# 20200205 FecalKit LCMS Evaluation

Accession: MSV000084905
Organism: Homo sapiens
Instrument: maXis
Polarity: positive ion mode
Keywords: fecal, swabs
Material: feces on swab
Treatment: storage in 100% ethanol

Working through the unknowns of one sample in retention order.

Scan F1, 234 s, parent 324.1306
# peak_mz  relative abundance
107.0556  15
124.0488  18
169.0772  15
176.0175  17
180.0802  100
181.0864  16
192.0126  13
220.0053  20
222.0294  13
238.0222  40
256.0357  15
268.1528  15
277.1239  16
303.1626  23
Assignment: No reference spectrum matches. No formula scored well.

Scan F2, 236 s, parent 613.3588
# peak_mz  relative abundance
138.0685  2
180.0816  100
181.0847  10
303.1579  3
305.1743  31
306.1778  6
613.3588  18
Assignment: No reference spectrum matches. No formula scored well.

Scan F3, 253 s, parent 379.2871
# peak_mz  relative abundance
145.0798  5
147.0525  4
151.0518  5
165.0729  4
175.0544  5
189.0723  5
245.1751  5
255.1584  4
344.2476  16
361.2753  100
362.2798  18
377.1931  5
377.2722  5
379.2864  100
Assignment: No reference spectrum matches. Candidate ion formulas, none certain: C23H39O4+ (39% of fragment height). If C23H39O4+: fragment formulas: 361.2753 C23H37O3+, 245.1751 C13H25O4+. Mass differences fit H2O to 361.2753.

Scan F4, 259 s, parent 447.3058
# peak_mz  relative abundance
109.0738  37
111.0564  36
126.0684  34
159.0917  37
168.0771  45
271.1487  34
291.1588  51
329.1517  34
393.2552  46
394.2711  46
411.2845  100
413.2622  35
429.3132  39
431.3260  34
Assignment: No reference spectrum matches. No formula scored well. By mass alone: 159.0917 C10H11N2+. Possible markers: 159.0917 (tryptophan immonium).

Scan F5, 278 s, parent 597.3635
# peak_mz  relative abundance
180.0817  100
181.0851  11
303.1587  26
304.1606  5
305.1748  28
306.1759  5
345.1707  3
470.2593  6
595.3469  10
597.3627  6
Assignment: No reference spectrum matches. No formula scored well.

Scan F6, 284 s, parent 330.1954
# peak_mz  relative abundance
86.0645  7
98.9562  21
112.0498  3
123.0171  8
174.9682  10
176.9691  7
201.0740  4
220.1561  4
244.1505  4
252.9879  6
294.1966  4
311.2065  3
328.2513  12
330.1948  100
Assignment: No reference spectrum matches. No formula scored well. By mass alone: 112.0498 C4H6N3O+.

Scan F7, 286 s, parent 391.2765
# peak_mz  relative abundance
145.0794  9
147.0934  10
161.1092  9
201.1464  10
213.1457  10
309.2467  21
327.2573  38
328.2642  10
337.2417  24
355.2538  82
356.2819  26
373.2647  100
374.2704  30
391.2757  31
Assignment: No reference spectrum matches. No formula scored well. Mass differences fit H2O to 373.2647, 2 H2O to 355.2538, 3 H2O to 337.2417, CH2O2 + H2O to 327.2573.

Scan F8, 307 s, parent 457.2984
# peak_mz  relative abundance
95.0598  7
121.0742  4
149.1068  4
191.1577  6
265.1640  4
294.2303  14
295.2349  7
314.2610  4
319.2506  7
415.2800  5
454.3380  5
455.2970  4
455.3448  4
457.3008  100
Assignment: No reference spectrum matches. No formula scored well. By mass alone: 149.1068 C9H13N2+, 95.0598 C5H7N2+.

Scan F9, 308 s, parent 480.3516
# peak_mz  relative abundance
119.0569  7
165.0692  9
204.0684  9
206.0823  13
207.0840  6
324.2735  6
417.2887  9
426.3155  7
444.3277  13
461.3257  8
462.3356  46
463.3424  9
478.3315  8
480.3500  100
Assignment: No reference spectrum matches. No formula scored well. Mass differences fit 2 H2O to 444.3277.

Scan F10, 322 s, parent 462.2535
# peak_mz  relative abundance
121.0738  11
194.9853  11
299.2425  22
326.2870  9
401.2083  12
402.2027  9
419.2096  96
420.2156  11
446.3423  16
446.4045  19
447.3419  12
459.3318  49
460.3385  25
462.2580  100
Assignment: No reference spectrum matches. No formula scored well.

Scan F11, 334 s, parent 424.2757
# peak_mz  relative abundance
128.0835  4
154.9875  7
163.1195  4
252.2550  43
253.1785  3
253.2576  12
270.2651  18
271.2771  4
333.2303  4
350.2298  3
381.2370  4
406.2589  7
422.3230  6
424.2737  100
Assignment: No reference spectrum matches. No formula scored well.

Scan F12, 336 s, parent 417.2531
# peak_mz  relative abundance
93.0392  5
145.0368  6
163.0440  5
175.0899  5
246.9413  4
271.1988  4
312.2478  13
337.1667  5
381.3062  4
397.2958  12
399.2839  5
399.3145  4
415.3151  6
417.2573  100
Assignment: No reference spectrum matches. No formula scored well.

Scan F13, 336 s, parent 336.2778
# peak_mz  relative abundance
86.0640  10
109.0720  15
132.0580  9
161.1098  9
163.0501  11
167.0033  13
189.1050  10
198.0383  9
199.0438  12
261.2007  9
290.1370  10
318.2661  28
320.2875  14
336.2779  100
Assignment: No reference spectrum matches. No formula scored well. Mass differences fit H2O to 318.2661.

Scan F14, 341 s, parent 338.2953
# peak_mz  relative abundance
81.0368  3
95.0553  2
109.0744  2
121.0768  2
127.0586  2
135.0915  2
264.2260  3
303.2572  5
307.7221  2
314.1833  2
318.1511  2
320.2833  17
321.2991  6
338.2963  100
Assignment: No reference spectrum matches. No formula scored well. Mass differences fit H2O to 320.2833, H2O + NH3 to 303.2572. By mass alone: 135.0915 C8H11N2+.

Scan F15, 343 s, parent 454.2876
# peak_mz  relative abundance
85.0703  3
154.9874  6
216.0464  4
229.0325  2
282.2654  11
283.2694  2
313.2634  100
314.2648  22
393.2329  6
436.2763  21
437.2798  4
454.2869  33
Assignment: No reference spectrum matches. No formula scored well. Mass differences fit H2O to 436.2763.
